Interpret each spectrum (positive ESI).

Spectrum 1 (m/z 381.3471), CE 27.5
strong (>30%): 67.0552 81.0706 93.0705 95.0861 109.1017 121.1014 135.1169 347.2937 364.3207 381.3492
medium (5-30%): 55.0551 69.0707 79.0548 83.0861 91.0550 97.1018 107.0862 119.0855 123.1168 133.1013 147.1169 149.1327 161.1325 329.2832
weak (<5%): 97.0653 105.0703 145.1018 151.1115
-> Best ion formula, uncertain: C23H45N2O2+. Estimated probability 0.79.
Fragment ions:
55.0551 C4H7+
67.0552 C5H7+
69.0707 C5H9+
79.0548 C6H7+
81.0706 C6H9+
83.0861 C6H11+
91.0550 C7H7+
93.0705 C7H9+
95.0861 C7H11+
97.0653 C6H9O+
97.1018 C7H13+
107.0862 C8H11+
109.1017 C8H13+
119.0855 C9H11+
121.1014 C9H13+
123.1168 C9H15+
133.1013 C10H13+
135.1169 C10H15+
147.1169 C11H15+
149.1327 C11H17+
161.1325 C12H17+
364.3207 C23H42NO2+ loss of NH3
381.3492 C23H45N2O2+ precursor

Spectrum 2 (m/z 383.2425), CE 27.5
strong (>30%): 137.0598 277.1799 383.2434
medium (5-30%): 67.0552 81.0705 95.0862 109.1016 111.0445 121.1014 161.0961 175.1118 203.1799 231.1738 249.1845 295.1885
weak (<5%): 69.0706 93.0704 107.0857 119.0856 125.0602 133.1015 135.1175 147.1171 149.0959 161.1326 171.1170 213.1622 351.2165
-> Likely formula C21H34O6 ([M+H]+, ion C21H35O6+). Estimated probability 0.80.
Fragment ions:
67.0552 C5H7+
81.0705 C6H9+
95.0862 C7H11+
109.1016 C8H13+
111.0445 C6H7O2+
121.1014 C9H13+
137.0598 C8H9O2+
161.0961 C11H13O+
175.1118 C12H15O+
203.1799 C15H23+
231.1738 C16H23O+
249.1845 C16H25O2+
277.1799 C17H25O3+
383.2434 C21H35O6+ precursor

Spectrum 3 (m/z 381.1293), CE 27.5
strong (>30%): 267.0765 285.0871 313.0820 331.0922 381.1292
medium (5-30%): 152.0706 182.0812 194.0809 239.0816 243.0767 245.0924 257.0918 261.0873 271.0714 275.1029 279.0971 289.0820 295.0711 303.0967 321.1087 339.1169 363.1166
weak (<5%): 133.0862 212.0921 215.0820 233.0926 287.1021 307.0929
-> Likely formula C17H20N2O8 ([M+H]+, ion C17H21N2O8+). Estimated probability 0.85.
Fragment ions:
133.0862 C6H13O3+
152.0706 C8H10NO2+
182.0812 C9H12NO3+
194.0809 C10H12NO3+
212.0921 C10H14NO4+
215.0820 C12H11N2O2+
233.0926 C12H13N2O3+
239.0816 C14H11N2O2+
243.0767 C13H11N2O3+
245.0924 C13H13N2O3+
257.0918 C14H13N2O3+
261.0873 C13H13N2O4+
267.0765 C15H11N2O3+
271.0714 C14H11N2O4+
275.1029 C14H15N2O4+
279.0971 C13H15N2O5+
285.0871 C15H13N2O4+ loss of C2H8O4
289.0820 C14H13N2O5+ loss of C3H8O3
295.0711 C16H11N2O4+ loss of CH10O4
307.0929 C14H15N2O6+ loss of C3H6O2
313.0820 C16H13N2O5+ loss of CH8O3
321.1087 C15H17N2O6+ loss of C2H4O2
331.0922 C16H15N2O6+ loss of CH6O2
381.1292 C17H21N2O8+ precursor

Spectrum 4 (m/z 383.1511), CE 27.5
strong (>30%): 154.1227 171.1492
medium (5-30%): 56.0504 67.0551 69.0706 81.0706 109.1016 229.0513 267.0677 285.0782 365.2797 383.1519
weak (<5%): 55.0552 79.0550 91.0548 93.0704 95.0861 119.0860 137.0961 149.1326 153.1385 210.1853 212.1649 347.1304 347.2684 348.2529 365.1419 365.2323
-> Fragments with one fitting formula: 171.1492 C9H19N2O+, 154.1227 C9H16NO+, 109.1016 C8H13+, 81.0706 C6H9+. Tentative formulas, best first: C21H24N2O3P+ (score 0.49, explains 72%). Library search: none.

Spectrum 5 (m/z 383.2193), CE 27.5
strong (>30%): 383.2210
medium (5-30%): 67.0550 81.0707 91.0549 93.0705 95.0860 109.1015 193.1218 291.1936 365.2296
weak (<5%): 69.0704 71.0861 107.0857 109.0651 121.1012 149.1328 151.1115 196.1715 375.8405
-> Best ion formula, uncertain: C22H32NaO4+. Estimated probability 0.82.
Fragment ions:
67.0550 C5H7+
69.0704 C5H9+
71.0861 C5H11+
81.0707 C6H9+
91.0549 C7H7+
93.0705 C7H9+
95.0860 C7H11+
107.0857 C8H11+
109.0651 C7H9O+
109.1015 C8H13+
121.1012 C9H13+
149.1328 C11H17+
151.1115 C10H15O+
193.1218 C12H17O2+
291.1936 C16H28NaO3+ loss of C6H4O
383.2210 C22H32NaO4+ precursor

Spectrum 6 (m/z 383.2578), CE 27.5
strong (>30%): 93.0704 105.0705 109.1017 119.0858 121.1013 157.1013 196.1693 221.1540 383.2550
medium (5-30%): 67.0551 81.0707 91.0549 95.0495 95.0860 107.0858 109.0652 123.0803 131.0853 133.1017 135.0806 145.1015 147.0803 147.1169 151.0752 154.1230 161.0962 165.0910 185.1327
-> Fragments with one fitting formula: 157.1013 C12H13+, 154.1230 C9H16NO+, 147.1169 C11H15+, 147.0803 C10H11O+, 145.1015 C11H13+, 135.0806 C9H11O+, 133.1017 C10H13+, 131.0853 C10H11+, 123.0803 C8H11O+, 121.1013 C9H13+, 119.0858 C9H11+, 109.1017 C8H13+, 109.0652 C7H9O+, 107.0858 C8H11+, 105.0705 C8H9+, 95.0860 C7H11+, 95.0495 C6H7O+, 93.0704 C7H9+, 91.0549 C7H7+. Often a marker: 91.0549 (benzyl or tropylium); isomers are possible. No formula scored well. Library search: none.

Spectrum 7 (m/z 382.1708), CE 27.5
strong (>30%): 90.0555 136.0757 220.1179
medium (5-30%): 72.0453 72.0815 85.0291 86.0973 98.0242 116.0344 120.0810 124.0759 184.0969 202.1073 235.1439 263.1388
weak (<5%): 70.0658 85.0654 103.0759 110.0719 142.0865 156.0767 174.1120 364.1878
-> Tentatively CC(C)(COC1OC(CO)C(O)C(O)C1O)C(O)C(=O)NCCC(=O)O or a related isomer (C15H27NO10, [M+H]+). Class: Fatty Acyls. Estimated probability 0.66.
Ranked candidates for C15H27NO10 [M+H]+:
CC(C)(COC1OC(CO)C(O)C(O)C1O)C(O)C(=O)NCCC(=O)O: 10%
something else: 90%
Fragment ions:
72.0453 C3H6NO+
72.0815 C4H10N+
85.0291 C4H5O2+
86.0973 C5H12N+
90.0555 C3H8NO2+
98.0242 C4H4NO2+
116.0344 C4H6NO3+
120.0810 C8H10N+
124.0759 C7H10NO+
136.0757 C8H10NO+
142.0865 C7H12NO2+
184.0969 C9H14NO3+
202.1073 C9H16NO4+
220.1179 C9H18NO5+

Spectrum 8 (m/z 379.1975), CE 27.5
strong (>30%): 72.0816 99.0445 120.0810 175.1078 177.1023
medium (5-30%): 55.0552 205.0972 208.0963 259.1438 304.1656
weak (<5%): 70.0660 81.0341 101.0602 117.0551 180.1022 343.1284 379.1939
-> Likely formula C18H26N4O5 ([M+H]+, ion C18H27N4O5+). Estimated probability 0.87.
Fragment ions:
55.0552 C4H7+
72.0816 C4H10N+
99.0445 C5H7O2+
120.0810 C8H10N+
175.1078 C7H15N2O3+
177.1023 C10H13N2O+
205.0972 C11H13N2O2+
208.0963 C11H14NO3+
259.1438 C15H19N2O2+
304.1656 C16H22N3O3+ loss of C2H5NO2
379.1939 C18H27N4O5+ precursor

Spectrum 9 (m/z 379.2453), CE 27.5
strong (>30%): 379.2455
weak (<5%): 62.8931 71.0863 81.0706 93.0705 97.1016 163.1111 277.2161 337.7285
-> Best ion formula, uncertain: C20H36NaO5+. Estimated probability 0.69.
Ranked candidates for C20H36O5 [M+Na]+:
PGF1alpha (LMFA03010137), CCCCCC(O)C=CC1C(O)CC(O)C1CCCCCCC(=O)O: 35%
something else: 65%
Fragment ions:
71.0863 C5H11+
81.0706 C6H9+
93.0705 C7H9+
97.1016 C7H13+
163.1111 C11H15O+
277.2161 C18H29O2+
379.2455 C20H36NaO5+ precursor

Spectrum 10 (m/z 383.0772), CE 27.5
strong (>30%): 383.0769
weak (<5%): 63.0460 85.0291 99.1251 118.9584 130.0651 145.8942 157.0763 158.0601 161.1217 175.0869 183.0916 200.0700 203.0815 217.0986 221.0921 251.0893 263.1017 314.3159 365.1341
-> Fragments with one fitting formula: 157.0763 C10H9N2+, 130.0651 C9H8N+, 85.0291 C4H5O2+. Often a marker: 130.0651 (indole methylene); isomers are possible. No formula scored well. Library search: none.

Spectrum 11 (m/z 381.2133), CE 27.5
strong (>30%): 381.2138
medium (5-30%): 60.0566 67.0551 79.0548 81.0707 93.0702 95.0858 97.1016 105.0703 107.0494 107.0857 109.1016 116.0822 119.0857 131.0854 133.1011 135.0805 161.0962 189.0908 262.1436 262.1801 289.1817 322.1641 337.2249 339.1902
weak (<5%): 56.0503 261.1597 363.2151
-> Neutral losses: CO2 to 337.2249. Fragments with one fitting formula: 135.0805 C9H11O+, 133.1011 C10H13+, 131.0854 C10H11+, 119.0857 C9H11+, 116.0822 C4H10N3O+, 109.1016 C8H13+, 107.0857 C8H11+, 107.0494 C7H7O+, 105.0703 C8H9+, 97.1016 C7H13+, 95.0858 C7H11+, 93.0702 C7H9+, 79.0548 C6H7+. No formula scored well. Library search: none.

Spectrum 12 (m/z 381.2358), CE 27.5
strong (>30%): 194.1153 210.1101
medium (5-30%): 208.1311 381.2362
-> Best ion formula, uncertain: C18H34N2NaO5+. Estimated probability 0.89.
Fragment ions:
194.1153 C9H17NNaO2+
208.1311 C10H19NNaO2+
210.1101 C9H17NNaO3+
381.2362 C18H34N2NaO5+ precursor

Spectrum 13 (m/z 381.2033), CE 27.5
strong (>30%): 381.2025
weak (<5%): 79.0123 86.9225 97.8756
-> Best ion formula, uncertain: C22H30NaO4+.

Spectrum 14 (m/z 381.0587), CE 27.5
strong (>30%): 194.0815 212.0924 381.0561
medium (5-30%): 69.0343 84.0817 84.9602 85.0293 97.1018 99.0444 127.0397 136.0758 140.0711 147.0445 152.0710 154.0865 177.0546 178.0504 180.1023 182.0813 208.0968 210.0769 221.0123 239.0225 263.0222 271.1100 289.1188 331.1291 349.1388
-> Fragments with one fitting formula: 154.0865 C8H12NO2+, 152.0710 C8H10NO2+, 140.0711 C7H10NO2+, 136.0758 C8H10NO+, 127.0397 C6H7O3+, 99.0444 C5H7O2+, 97.1018 C7H13+. No formula scored well. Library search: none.

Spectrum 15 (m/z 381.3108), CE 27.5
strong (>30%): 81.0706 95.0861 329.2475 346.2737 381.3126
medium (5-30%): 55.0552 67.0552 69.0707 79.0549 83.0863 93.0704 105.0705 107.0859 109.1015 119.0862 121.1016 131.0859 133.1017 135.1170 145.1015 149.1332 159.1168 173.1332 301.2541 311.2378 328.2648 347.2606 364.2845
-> Neutral losses: NH3 to 364.2845, H2O + NH3 to 346.2737. Tentative formulas, best first: C22H41N2O3+ (score 0.95, explains 84%). Top candidate: [M+H]+ of C22H40N2O3. Under C22H41N2O3+: assigned ions: 364.2845 C22H38NO3+, 346.2737 C22H36NO2+, 328.2648 C22H34NO+, 301.2541 C21H33O+, 173.1332 C13H17+, 159.1168 C12H15+, 149.1332 C11H17+, 145.1015 C11H13+, 135.1170 C10H15+, 133.1017 C10H13+, 131.0859 C10H11+, 121.1016 C9H13+, 119.0862 C9H11+, 109.1015 C8H13+, 107.0859 C8H11+, 105.0705 C8H9+, 95.0861 C7H11+, 93.0704 C7H9+, 83.0863 C6H11+, 81.0706 C6H9+, 79.0549 C6H7+, 69.0707 C5H9+, 67.0552 C5H7+, 55.0552 C4H7+. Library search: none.

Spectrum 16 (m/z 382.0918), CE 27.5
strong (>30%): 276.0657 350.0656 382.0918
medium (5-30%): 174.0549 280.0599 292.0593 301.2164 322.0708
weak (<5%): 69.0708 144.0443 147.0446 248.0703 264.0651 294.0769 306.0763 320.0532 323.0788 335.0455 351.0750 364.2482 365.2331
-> Likely formula C20H15NO7 ([M+H]+, ion C20H16NO7+). Estimated probability 0.77.
Fragment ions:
144.0443 C9H6NO+
147.0446 C9H7O2+
174.0549 C10H8NO2+
264.0651 C16H10NO3+
276.0657 C17H10NO3+
280.0599 C16H10NO4+
322.0708 C18H12NO5+ loss of C2H4O2
350.0656 C19H12NO6+ loss of CH4O
382.0918 C20H16NO7+ precursor

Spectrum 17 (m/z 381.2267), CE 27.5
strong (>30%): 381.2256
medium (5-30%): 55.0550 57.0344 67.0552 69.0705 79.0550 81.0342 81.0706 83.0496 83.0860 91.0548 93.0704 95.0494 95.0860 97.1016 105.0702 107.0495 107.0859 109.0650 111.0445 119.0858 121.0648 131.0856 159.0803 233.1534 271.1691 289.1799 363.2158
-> Best ion formula, uncertain: C21H33O6+. Estimated probability 0.78.
Fragment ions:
55.0550 C4H7+
57.0344 C3H5O+
67.0552 C5H7+
69.0705 C5H9+
79.0550 C6H7+
81.0342 C5H5O+
81.0706 C6H9+
83.0496 C5H7O+
83.0860 C6H11+
91.0548 C7H7+
93.0704 C7H9+
95.0494 C6H7O+
95.0860 C7H11+
97.1016 C7H13+
105.0702 C8H9+
107.0495 C7H7O+
107.0859 C8H11+
109.0650 C7H9O+
111.0445 C6H7O2+
119.0858 C9H11+
121.0648 C8H9O+
131.0856 C10H11+
159.0803 C11H11O+
233.1534 C15H21O2+
271.1691 C18H23O2+
289.1799 C18H25O3+ loss of C3H8O3
381.2256 C21H33O6+ precursor

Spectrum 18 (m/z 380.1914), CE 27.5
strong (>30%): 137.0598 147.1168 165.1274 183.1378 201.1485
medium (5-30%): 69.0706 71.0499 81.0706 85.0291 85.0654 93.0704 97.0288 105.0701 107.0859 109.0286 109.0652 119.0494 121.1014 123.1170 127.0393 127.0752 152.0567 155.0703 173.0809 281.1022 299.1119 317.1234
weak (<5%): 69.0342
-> Best ion formula, uncertain: C16H30NO9+. Estimated probability 0.60.
Fragment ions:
69.0342 C4H5O+
69.0706 C5H9+
71.0499 C4H7O+
81.0706 C6H9+
85.0291 C4H5O2+
85.0654 C5H9O+
93.0704 C7H9+
97.0288 C5H5O2+
105.0701 C8H9+
107.0859 C8H11+
109.0286 C6H5O2+
109.0652 C7H9O+
119.0494 C8H7O+
121.1014 C9H13+
123.1170 C9H15+
127.0393 C6H7O3+
127.0752 C7H11O2+
137.0598 C8H9O2+
147.1168 C11H15+
155.0703 C8H11O3+
165.1274 C11H17O+
173.0809 C8H13O4+
183.1378 C11H19O2+
201.1485 C11H21O3+
281.1022 C14H17O6+ loss of C2H13NO3
317.1234 C14H21O8+ loss of C2H9NO

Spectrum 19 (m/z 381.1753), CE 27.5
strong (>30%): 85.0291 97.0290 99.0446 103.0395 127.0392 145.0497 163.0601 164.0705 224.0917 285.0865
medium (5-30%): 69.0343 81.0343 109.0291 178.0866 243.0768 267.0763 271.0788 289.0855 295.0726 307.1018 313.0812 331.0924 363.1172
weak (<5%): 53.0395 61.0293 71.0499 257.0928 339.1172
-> Likely formula C16H28O10 ([M+H]+, ion C16H29O10+). Estimated probability 0.94.
Fragment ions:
69.0343 C4H5O+
81.0343 C5H5O+
85.0291 C4H5O2+
97.0290 C5H5O2+
99.0446 C5H7O2+
103.0395 C4H7O3+
109.0291 C6H5O2+
127.0392 C6H7O3+
145.0497 C6H9O4+
163.0601 C6H11O5+
307.1018 C12H19O9+ loss of C4H10O

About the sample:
Species named by the depositors: Astragalus membranaceus
MS platform: Q Exactive
Dataset: Reference metabolome of Astragalus membranaceus, several tissues, redundant spectra removed
